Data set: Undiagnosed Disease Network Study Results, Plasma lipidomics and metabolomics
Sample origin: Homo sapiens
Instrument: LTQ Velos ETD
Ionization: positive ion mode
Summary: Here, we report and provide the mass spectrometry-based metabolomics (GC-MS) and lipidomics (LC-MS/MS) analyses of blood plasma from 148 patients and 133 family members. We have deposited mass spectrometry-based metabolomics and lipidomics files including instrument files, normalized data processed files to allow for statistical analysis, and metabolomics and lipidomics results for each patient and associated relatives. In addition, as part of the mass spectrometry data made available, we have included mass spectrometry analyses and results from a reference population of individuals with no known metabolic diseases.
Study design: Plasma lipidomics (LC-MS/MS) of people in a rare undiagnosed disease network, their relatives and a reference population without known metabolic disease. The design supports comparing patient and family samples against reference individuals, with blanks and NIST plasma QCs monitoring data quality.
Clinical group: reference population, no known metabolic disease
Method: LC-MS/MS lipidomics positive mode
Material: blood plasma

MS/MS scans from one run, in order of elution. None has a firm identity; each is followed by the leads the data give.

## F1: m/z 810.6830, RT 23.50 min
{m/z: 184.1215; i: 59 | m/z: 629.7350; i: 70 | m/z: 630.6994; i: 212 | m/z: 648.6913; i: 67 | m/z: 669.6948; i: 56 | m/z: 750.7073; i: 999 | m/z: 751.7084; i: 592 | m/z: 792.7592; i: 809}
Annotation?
Ion formula C48H92NO8+; adduct and structure open. A better scan would help confirm this. Much of the strong signal is not assigned to this ion.

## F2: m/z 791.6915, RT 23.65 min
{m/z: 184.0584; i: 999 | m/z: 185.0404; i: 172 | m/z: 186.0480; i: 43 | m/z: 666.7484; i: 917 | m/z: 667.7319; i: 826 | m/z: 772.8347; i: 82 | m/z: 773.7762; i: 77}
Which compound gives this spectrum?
Best ion formula, uncertain: C45H94N2O6P+. What was isolated is the M+2 isotope of that ion.

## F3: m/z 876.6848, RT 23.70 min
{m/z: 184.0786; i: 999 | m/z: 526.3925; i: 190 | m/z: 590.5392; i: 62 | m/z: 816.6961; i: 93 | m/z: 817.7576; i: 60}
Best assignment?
Best ion formula, uncertain: C52H95NO7P+.

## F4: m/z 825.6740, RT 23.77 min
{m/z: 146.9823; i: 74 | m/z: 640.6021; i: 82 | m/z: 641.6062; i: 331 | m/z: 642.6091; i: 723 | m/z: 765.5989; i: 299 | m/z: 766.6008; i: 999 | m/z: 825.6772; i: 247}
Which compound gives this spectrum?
Likely the lipid SM 41:1;O2 (C46H93N2O6P, [M+Na]+). What was isolated is the M+2 isotope of that ion.

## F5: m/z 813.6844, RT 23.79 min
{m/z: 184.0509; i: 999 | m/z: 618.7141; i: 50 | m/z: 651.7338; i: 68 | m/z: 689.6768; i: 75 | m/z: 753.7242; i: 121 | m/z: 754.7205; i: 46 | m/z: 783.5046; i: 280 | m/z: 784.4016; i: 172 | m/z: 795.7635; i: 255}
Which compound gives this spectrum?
Likely the lipid SM 42:2;O2 (C47H93N2O6P, [M+H]+). A better scan would help confirm this.

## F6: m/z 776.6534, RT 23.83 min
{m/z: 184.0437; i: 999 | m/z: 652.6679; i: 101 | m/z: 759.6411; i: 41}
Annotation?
Best ion formula, uncertain: C44H91NO7P+. Likely class: Glycerophospholipids. A better scan would help confirm this.

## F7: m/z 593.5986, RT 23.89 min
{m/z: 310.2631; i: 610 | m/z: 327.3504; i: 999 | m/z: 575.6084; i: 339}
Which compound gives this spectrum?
Best ion formula, uncertain: C38H77N2O2+. A better scan would help confirm this.
Possible structures for C38H76N2O2 [M+H]+ (probability): 0.24 CCCCCCCCCCCCCCCCCC(=O)NCCNC(=O)CCCCCCCCCCCCCCCCC | 0.76 none of these

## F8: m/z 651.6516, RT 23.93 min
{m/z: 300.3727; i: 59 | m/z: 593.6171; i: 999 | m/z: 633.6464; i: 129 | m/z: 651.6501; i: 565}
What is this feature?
Reads as inorganic or metal-containing ion. A better scan would help confirm this.

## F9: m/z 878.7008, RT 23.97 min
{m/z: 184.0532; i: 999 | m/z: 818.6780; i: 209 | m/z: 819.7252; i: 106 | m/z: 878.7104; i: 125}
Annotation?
Likely the lipid PC O-44:5 (C52H96NO7P, [M+H]+). A better scan would help confirm this.
Peak formulas, by exact mass: 818.6780 = C50H93NO5P+ (loss of C2H4O2) | 878.7104 = C52H97NO7P+ (precursor)

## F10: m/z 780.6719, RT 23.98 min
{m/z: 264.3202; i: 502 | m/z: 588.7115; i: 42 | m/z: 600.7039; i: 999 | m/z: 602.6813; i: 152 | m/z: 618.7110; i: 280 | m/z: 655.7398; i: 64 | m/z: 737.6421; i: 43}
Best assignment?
Ion formula C47H90NO7+; adduct and structure open. A better scan would help confirm this. Much of the strong signal is not assigned to this ion.

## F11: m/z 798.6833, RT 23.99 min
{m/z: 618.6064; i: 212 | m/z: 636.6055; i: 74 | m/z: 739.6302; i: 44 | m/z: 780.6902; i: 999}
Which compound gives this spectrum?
Ion formula C47H92NO8+; adduct and structure open. A better scan would help confirm this. Much of the strong signal is not assigned to this ion.

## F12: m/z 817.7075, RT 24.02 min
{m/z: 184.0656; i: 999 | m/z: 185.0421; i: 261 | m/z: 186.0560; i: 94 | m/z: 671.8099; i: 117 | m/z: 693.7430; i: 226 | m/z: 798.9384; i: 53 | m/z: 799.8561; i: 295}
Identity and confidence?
Tentatively the lipid SM 42:1;O2 (C47H95N2O6P, [M+H]+). What was isolated is the M+2 isotope of that ion.

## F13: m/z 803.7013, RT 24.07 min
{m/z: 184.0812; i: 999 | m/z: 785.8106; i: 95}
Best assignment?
Best ion formula, uncertain: C46H96N2O6P+.

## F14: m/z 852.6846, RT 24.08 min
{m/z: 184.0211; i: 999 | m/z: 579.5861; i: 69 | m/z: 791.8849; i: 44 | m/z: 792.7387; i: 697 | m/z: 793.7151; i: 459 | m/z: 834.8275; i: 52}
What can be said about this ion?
Best ion formula, uncertain: C50H95NO7P+. A better scan would help confirm this.

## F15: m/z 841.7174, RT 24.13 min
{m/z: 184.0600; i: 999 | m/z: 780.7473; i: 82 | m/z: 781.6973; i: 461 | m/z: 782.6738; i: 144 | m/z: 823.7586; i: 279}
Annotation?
Best ion formula, uncertain: C49H98N2O6P+. A better scan would help confirm this.
